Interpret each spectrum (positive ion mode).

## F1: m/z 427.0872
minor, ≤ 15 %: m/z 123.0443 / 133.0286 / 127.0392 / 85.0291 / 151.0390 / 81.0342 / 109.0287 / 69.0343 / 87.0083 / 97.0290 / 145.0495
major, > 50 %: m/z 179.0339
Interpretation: Tentatively O=C(O)CC(=O)OCC1OC(Oc2cc3ccc(=O)oc3cc2O)C(O)C(O)C1O or a related isomer (C18H18O12, [M+H]+). Estimated probability 0.53. CE 27.5.
Chance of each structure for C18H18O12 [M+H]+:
- 0.16 O=C(O)CC(=O)OCC1OC(Oc2cc3ccc(=O)oc3cc2O)C(O)C(O)C1O
- 0.06 O=C(O)CC(=O)OCC1OC(Oc2c(O)ccc3ccc(=O)oc23)C(O)C(O)C1O (in silico)
- 0.06 O=C(O)CC(=O)OCC1OC(Oc2ccc3ccc(=O)oc3c2O)C(O)C(O)C1O (in silico)
- 0.72 not listed
Peaks:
- 179.0339: C9H7O4+
- 151.0390: C8H7O3+
- 133.0286: C8H5O2+
- 127.0392: C6H7O3+
- 123.0443: C7H7O2+
- 85.0291: C4H5O2+

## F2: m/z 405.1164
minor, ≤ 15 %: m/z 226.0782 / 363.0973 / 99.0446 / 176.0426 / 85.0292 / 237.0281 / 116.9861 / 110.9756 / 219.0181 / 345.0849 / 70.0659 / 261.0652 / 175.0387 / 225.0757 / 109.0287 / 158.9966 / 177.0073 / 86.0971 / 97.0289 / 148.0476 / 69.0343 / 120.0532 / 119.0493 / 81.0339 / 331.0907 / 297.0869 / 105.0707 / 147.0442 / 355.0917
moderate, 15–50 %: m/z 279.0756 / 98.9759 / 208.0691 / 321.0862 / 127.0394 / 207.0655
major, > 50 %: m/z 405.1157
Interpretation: Fragments with one fitting formula: 127.0394 C6H7O3+, 109.0287 C6H5O2+, 105.0707 C8H9+, 99.0446 C5H7O2+, 97.0289 C5H5O2+, 86.0971 C5H12N+, 85.0292 C4H5O2+, 81.0339 C5H5O+, 70.0659 C4H8N+, 69.0343 C4H5O+. Formula: undetermined. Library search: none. CE 27.5.

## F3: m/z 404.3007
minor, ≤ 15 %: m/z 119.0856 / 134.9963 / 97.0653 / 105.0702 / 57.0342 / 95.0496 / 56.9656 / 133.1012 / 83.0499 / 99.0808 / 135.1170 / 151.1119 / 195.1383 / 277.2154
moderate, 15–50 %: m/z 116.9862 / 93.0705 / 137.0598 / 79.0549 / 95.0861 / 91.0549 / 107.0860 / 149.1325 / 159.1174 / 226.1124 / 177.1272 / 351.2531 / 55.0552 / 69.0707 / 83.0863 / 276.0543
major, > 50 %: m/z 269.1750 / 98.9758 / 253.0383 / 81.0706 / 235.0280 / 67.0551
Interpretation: Tentative composition C21H42NO6+. Estimated probability 0.63. CE 27.5.
Peaks:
- 195.1383: C12H19O2+
- 177.1272: C12H17O+
- 159.1174: C12H15+
- 151.1119: C10H15O+
- 149.1325: C11H17+
- 137.0598: C8H9O2+
- 135.1170: C10H15+
- 133.1012: C10H13+
- 119.0856: C9H11+
- 107.0860: C8H11+
- 105.0702: C8H9+
- 99.0808: C6H11O+
- 97.0653: C6H9O+
- 95.0861: C7H11+
- 95.0496: C6H7O+
- 93.0705: C7H9+
- 91.0549: C7H7+
- 83.0863: C6H11+
- 83.0499: C5H7O+
- 81.0706: C6H9+
- 79.0549: C6H7+
- 69.0707: C5H9+
- 67.0551: C5H7+
- 57.0342: C3H5O+
- 55.0552: C4H7+

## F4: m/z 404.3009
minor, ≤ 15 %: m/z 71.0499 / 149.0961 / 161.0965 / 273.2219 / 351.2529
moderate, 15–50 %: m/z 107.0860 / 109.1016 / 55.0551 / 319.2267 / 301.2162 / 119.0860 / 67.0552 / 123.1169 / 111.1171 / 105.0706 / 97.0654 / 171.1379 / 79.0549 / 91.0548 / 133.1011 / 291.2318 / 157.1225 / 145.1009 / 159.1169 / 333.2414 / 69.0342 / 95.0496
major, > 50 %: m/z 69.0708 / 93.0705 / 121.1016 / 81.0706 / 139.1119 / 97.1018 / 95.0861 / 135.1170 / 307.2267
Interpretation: Ion C21H42NO6+, likely [M+NH4]+ of C21H38O6; structure open. Estimated probability 0.84. CE 27.5.
Peaks:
- 273.2219: C19H29O+
- 171.1379: C10H19O2+
- 161.0965: C11H13O+
- 159.1169: C12H15+
- 157.1225: C9H17O2+
- 149.0961: C10H13O+
- 145.1009: C11H13+
- 139.1119: C9H15O+
- 135.1170: C10H15+
- 133.1011: C10H13+
- 123.1169: C9H15+
- 121.1016: C9H13+
- 119.0860: C9H11+
- 111.1171: C8H15+
- 109.1016: C8H13+
- 107.0860: C8H11+
- 105.0706: C8H9+
- 97.1018: C7H13+
- 97.0654: C6H9O+
- 95.0861: C7H11+
- 95.0496: C6H7O+
- 93.0705: C7H9+
- 91.0548: C7H7+
- 81.0706: C6H9+
- 79.0549: C6H7+
- 71.0499: C4H7O+
- 69.0708: C5H9+
- 69.0342: C4H5O+
- 67.0552: C5H7+
- 55.0551: C4H7+

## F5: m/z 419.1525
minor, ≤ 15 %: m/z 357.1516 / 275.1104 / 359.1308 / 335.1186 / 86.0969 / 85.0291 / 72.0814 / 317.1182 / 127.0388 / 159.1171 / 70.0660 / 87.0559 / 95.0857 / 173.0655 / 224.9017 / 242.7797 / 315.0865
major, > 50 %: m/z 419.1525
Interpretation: Ion C16H28NaO11+, likely [M+Na]+ of C16H28O11; structure open. CE 27.5.

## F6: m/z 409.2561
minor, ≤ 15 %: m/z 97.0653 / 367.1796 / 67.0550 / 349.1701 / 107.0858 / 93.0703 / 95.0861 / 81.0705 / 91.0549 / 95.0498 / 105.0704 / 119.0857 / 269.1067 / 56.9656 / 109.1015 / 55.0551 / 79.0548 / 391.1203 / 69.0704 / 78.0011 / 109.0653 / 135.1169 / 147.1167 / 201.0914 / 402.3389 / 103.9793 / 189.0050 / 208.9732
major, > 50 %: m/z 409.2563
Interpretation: Fragments with one fitting formula: 135.1169 C10H15+, 119.0857 C9H11+, 109.1015 C8H13+, 109.0653 C7H9O+, 107.0858 C8H11+, 105.0704 C8H9+, 97.0653 C6H9O+, 95.0861 C7H11+, 95.0498 C6H7O+, 93.0703 C7H9+, 91.0549 C7H7+, 81.0705 C6H9+, 79.0548 C6H7+, 69.0704 C5H9+. Formula: undetermined. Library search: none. CE 27.5.

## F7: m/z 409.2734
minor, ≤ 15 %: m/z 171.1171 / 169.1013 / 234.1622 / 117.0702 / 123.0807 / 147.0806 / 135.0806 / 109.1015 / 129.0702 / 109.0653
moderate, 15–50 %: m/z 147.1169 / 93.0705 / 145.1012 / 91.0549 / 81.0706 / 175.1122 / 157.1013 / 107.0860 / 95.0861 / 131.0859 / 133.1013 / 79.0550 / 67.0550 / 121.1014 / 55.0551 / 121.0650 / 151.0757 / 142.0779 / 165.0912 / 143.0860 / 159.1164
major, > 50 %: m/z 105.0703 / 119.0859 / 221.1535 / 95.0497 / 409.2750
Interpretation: Ion C27H37O3+, likely [M+H]+ of C27H36O3; structure open. Estimated probability 0.80. CE 27.5.
Chance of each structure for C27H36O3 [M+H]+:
- 0.23 Apo-10'-violaxanthal, CC(C=CC=O)=CC=CC=C(C)C=CC=C(C)C=CC12OC1(C)CC(O)CC2(C)C
- 0.05 CC(C=CC=O)=CC=CC=C(C)C=CC=C(C)C1C=C2C(C)(C)CC(O)CC2(C)O1 (in silico)
- 0.03 CC(=O)CCCC(C)(C)C(=O)C=CC(C)=CC=CC(C)=CC=CC=C(C)C=CC=O
- 0.69 not listed
Peaks:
- 409.2750: precursor
- 234.1622: C15H22O2+•
- 221.1535: C14H21O2+
- 175.1122: C12H15O+
- 171.1171: C13H15+
- 169.1013: C13H13+
- 165.0912: C10H13O2+
- 157.1013: C12H13+
- 151.0757: C9H11O2+
- 147.1169: C11H15+
- 147.0806: C10H11O+
- 145.1012: C11H13+
- 143.0860: C11H11+
- 142.0779: C11H10+•
- 135.0806: C9H11O+
- 133.1013: C10H13+
- 131.0859: C10H11+
- 129.0702: C10H9+
- 123.0807: C8H11O+
- 121.1014: C9H13+
- 121.0650: C8H9O+
- 119.0859: C9H11+
- 117.0702: C9H9+
- 109.1015: C8H13+
- 109.0653: C7H9O+
- 107.0860: C8H11+
- 105.0703: C8H9+
- 95.0861: C7H11+
- 95.0497: C6H7O+
- 93.0705: C7H9+
- 91.0549: C7H7+
- 81.0706: C6H9+
- 79.0550: C6H7+
- 67.0550: C5H7+
- 55.0551: C4H7+

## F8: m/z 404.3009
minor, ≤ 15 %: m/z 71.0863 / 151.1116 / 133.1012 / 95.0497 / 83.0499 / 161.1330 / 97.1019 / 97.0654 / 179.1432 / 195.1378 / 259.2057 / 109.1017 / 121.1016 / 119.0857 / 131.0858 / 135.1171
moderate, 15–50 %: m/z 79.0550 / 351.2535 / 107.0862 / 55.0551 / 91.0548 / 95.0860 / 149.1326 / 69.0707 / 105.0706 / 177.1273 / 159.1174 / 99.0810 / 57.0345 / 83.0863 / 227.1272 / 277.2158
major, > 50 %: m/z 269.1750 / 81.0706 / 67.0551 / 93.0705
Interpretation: Ion C21H42NO6+, likely [M+NH4]+ of C21H38O6; structure open. Estimated probability 0.97. CE 27.5.
Peaks:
- 351.2535: C21H35O4+ (2 H2O + NH3 lost)
- 259.2057: C18H27O+
- 195.1378: C12H19O2+
- 179.1432: C12H19O+
- 177.1273: C12H17O+
- 161.1330: C12H17+
- 159.1174: C12H15+
- 151.1116: C10H15O+
- 149.1326: C11H17+
- 135.1171: C10H15+
- 133.1012: C10H13+
- 131.0858: C10H11+
- 121.1016: C9H13+
- 119.0857: C9H11+
- 109.1017: C8H13+
- 107.0862: C8H11+
- 105.0706: C8H9+
- 99.0810: C6H11O+
- 97.1019: C7H13+
- 97.0654: C6H9O+
- 95.0860: C7H11+
- 95.0497: C6H7O+
- 93.0705: C7H9+
- 91.0548: C7H7+
- 83.0863: C6H11+
- 83.0499: C5H7O+
- 81.0706: C6H9+
- 79.0550: C6H7+
- 71.0863: C5H11+
- 69.0707: C5H9+
- 67.0551: C5H7+
- 57.0345: C3H5O+
- 55.0551: C4H7+

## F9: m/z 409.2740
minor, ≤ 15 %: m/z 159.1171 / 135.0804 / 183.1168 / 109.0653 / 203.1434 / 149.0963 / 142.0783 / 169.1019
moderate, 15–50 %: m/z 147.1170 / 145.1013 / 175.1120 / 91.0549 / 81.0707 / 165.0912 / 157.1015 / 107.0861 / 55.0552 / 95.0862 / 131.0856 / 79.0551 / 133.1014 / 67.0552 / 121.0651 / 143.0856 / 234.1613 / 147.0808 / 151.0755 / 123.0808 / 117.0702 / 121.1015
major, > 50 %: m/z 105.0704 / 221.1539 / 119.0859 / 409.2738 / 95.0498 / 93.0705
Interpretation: Ion C27H37O3+, likely [M+H]+ of C27H36O3; structure open. Estimated probability 0.81. CE 27.5.
Chance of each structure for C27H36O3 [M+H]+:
- 0.23 Apo-10'-violaxanthal, CC(C=CC=O)=CC=CC=C(C)C=CC=C(C)C=CC12OC1(C)CC(O)CC2(C)C
- 0.05 CC(C=CC=O)=CC=CC=C(C)C=CC=C(C)C1C=C2C(C)(C)CC(O)CC2(C)O1 (in silico)
- 0.03 CC(=O)CCCC(C)(C)C(=O)C=CC(C)=CC=CC(C)=CC=CC=C(C)C=CC=O
- 0.69 not listed
Peaks:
- 409.2738: precursor
- 234.1613: C15H22O2+•
- 221.1539: C14H21O2+
- 203.1434: C14H19O+
- 183.1168: C14H15+
- 175.1120: C12H15O+
- 169.1019: C13H13+
- 165.0912: C10H13O2+
- 159.1171: C12H15+
- 157.1015: C12H13+
- 151.0755: C9H11O2+
- 149.0963: C10H13O+
- 147.1170: C11H15+
- 147.0808: C10H11O+
- 145.1013: C11H13+
- 143.0856: C11H11+
- 142.0783: C11H10+•
- 135.0804: C9H11O+
- 133.1014: C10H13+
- 131.0856: C10H11+
- 123.0808: C8H11O+
- 121.1015: C9H13+
- 121.0651: C8H9O+
- 119.0859: C9H11+
- 117.0702: C9H9+
- 109.0653: C7H9O+
- 107.0861: C8H11+
- 105.0704: C8H9+
- 95.0862: C7H11+
- 95.0498: C6H7O+
- 93.0705: C7H9+
- 91.0549: C7H7+
- 81.0707: C6H9+
- 79.0551: C6H7+
- 67.0552: C5H7+
- 55.0552: C4H7+

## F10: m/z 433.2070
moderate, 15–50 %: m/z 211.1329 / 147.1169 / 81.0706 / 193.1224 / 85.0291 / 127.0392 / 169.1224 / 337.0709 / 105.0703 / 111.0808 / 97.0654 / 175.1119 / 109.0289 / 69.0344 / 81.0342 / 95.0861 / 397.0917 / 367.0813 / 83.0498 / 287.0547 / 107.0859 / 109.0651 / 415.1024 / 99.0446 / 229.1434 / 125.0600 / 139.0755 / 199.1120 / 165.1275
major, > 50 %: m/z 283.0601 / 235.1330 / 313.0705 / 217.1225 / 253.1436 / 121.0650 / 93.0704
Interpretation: Ion C20H33O10+, likely [M+H]+ of C20H32O10; structure open. Estimated probability 0.83. CE 27.5.
Peaks:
- 253.1436: C14H21O4+
- 235.1330: C14H19O3+
- 229.1434: C12H21O4+
- 217.1225: C14H17O2+
- 211.1329: C12H19O3+
- 199.1120: C14H15O+
- 193.1224: C12H17O2+
- 175.1119: C12H15O+
- 169.1224: C10H17O2+
- 165.1275: C11H17O+
- 147.1169: C11H15+
- 139.0755: C8H11O2+
- 127.0392: C6H7O3+
- 125.0600: C7H9O2+
- 121.0650: C8H9O+
- 111.0808: C7H11O+
- 109.0651: C7H9O+
- 109.0289: C6H5O2+
- 107.0859: C8H11+
- 105.0703: C8H9+
- 99.0446: C5H7O2+
- 97.0654: C6H9O+
- 95.0861: C7H11+
- 93.0704: C7H9+
- 85.0291: C4H5O2+
- 83.0498: C5H7O+
- 81.0706: C6H9+
- 81.0342: C5H5O+
- 69.0344: C4H5O+

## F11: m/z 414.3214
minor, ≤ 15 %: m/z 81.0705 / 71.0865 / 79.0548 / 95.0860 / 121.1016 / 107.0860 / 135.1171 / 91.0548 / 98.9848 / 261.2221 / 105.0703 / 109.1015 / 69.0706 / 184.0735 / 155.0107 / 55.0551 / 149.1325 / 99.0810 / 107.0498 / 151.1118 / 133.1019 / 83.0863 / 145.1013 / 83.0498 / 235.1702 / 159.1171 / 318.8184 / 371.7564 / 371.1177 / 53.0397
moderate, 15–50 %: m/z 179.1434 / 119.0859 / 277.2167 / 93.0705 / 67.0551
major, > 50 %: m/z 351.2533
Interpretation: Ion C23H44NO5+, likely [M+NH4]+ of C23H40O5; structure open. Estimated probability 0.84. CE 27.5.
Peaks:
- 351.2533: C21H35O4+ (C2H9NO lost)
- 179.1434: C12H19O+
- 151.1118: C10H15O+
- 149.1325: C11H17+
- 135.1171: C10H15+
- 133.1019: C10H13+
- 121.1016: C9H13+
- 119.0859: C9H11+
- 109.1015: C8H13+
- 107.0860: C8H11+
- 107.0498: C7H7O+
- 105.0703: C8H9+
- 99.0810: C6H11O+
- 95.0860: C7H11+
- 93.0705: C7H9+
- 91.0548: C7H7+
- 81.0705: C6H9+
- 79.0548: C6H7+
- 71.0865: C5H11+
- 69.0706: C5H9+
- 67.0551: C5H7+
- 55.0551: C4H7+

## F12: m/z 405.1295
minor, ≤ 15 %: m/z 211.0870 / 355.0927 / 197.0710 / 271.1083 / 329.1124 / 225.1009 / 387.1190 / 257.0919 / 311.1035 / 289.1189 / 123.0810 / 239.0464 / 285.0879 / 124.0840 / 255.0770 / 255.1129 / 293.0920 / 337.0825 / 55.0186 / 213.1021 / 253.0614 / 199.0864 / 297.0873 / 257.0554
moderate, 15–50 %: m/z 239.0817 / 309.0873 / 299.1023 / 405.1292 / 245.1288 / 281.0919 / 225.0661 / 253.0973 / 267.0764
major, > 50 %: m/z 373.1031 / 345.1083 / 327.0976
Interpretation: Ion C19H21N2O8+, likely [M+H]+ of C19H20N2O8; structure open. Estimated probability 0.83. CE 27.5.
Peaks:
- 405.1292: precursor
- 387.1190: C19H19N2O7+ (H2O lost)
- 355.0927: C18H15N2O6+ (CH6O2 lost)
- 345.1083: C17H17N2O6+ (C2H4O2 lost)
- 311.1035: C17H15N2O4+ (C2H6O4 lost)
- 309.0873: C17H13N2O4+ (C2H8O4 lost)
- 289.1189: C15H17N2O4+
- 285.0879: C15H13N2O4+
- 271.1083: C15H15N2O3+
- 267.0764: C15H11N2O3+
- 253.0973: C15H13N2O2+
- 245.1288: C14H17N2O2+
- 239.0817: C14H11N2O2+
- 239.0464: C13H7N2O3+
- 225.0661: C13H9N2O2+
- 211.0870: C13H11N2O+
- 197.0710: C12H9N2O+
- 123.0810: C8H11O+

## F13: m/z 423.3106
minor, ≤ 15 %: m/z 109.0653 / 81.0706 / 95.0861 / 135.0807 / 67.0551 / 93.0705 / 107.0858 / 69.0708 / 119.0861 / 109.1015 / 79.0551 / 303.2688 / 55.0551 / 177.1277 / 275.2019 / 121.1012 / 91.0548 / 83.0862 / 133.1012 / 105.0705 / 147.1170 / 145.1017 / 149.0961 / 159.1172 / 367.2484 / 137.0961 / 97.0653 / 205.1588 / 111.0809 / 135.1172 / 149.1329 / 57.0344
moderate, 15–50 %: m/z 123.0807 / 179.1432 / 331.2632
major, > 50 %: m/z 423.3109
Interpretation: Ion C25H43O5+, likely [M+H]+ of C25H42O5; structure open. Estimated probability 0.83. CE 27.5.
Chance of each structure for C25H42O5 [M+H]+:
- 0.16 CCCCCc1oc(C=CCCCCCCCCC(=O)OCC(O)CO)c(C)c1C (in silico)
- 0.84 not listed
Peaks:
- 423.3109: precursor
- 367.2484: C21H35O5+ (C4H8 lost)
- 303.2688: C21H35O+
- 275.2019: C18H27O2+
- 205.1588: C14H21O+
- 179.1432: C12H19O+
- 177.1277: C12H17O+
- 159.1172: C12H15+
- 149.1329: C11H17+
- 149.0961: C10H13O+
- 147.1170: C11H15+
- 145.1017: C11H13+
- 137.0961: C9H13O+
- 135.1172: C10H15+
- 135.0807: C9H11O+
- 133.1012: C10H13+
- 123.0807: C8H11O+
- 121.1012: C9H13+
- 119.0861: C9H11+
- 111.0809: C7H11O+
- 109.1015: C8H13+
- 109.0653: C7H9O+
- 107.0858: C8H11+
- 105.0705: C8H9+
- 97.0653: C6H9O+
- 95.0861: C7H11+
- 93.0705: C7H9+
- 91.0548: C7H7+
- 83.0862: C6H11+
- 81.0706: C6H9+
- 79.0551: C6H7+
- 69.0708: C5H9+
- 67.0551: C5H7+
- 57.0344: C3H5O+
- 55.0551: C4H7+

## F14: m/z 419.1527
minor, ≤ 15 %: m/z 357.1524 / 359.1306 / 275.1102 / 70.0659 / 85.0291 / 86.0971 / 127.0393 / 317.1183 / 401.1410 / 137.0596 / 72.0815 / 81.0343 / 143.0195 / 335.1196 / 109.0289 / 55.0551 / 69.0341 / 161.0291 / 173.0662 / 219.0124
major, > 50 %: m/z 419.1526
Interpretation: Fragments with one fitting formula: 127.0393 C6H7O3+, 109.0289 C6H5O2+, 86.0971 C5H12N+, 85.0291 C4H5O2+, 72.0815 C4H10N+, 70.0659 C4H8N+, 69.0341 C4H5O+. Formula: undetermined. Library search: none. CE 27.5.

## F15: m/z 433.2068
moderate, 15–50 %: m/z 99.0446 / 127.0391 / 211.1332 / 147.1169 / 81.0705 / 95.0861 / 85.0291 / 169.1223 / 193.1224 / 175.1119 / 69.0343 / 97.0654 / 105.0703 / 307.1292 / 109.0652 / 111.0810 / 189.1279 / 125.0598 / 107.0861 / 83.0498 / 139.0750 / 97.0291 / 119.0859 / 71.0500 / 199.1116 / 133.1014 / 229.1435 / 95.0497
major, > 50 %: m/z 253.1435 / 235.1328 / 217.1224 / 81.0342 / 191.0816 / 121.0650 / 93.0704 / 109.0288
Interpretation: Ion C20H33O10+, likely [M+H]+ of C20H32O10; structure open. Estimated probability 0.75. CE 27.5.
Peaks:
- 253.1435: C14H21O4+
- 235.1328: C14H19O3+
- 229.1435: C12H21O4+
- 217.1224: C14H17O2+
- 211.1332: C12H19O3+
- 199.1116: C14H15O+
- 193.1224: C12H17O2+
- 189.1279: C13H17O+
- 175.1119: C12H15O+
- 169.1223: C10H17O2+
- 147.1169: C11H15+
- 139.0750: C8H11O2+
- 133.1014: C10H13+
- 127.0391: C6H7O3+
- 125.0598: C7H9O2+
- 121.0650: C8H9O+
- 119.0859: C9H11+
- 111.0810: C7H11O+
- 109.0652: C7H9O+
- 109.0288: C6H5O2+
- 107.0861: C8H11+
- 105.0703: C8H9+
- 99.0446: C5H7O2+
- 97.0654: C6H9O+
- 97.0291: C5H5O2+
- 95.0861: C7H11+
- 95.0497: C6H7O+
- 93.0704: C7H9+
- 85.0291: C4H5O2+
- 83.0498: C5H7O+
- 81.0705: C6H9+
- 81.0342: C5H5O+
- 71.0500: C4H7O+
- 69.0343: C4H5O+

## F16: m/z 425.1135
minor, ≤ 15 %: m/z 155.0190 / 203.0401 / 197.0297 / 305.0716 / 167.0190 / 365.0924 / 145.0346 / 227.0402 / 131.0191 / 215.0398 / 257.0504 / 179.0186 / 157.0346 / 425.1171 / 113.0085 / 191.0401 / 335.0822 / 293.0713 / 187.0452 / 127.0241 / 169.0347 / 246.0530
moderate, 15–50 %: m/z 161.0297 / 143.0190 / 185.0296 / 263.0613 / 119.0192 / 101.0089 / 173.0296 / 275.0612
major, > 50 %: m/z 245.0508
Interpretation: Losses from the precursor: C6H10O5 to 263.0613, C6H12O6 to 245.0508, C12H20O10 to 101.0089. Formula: undetermined. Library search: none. CE 27.5.

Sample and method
Source given for the study: Canna indica
Instrument: Q Exactive
Study: Reference metabolome of Canna indica, several tissues, redundant spectra removed
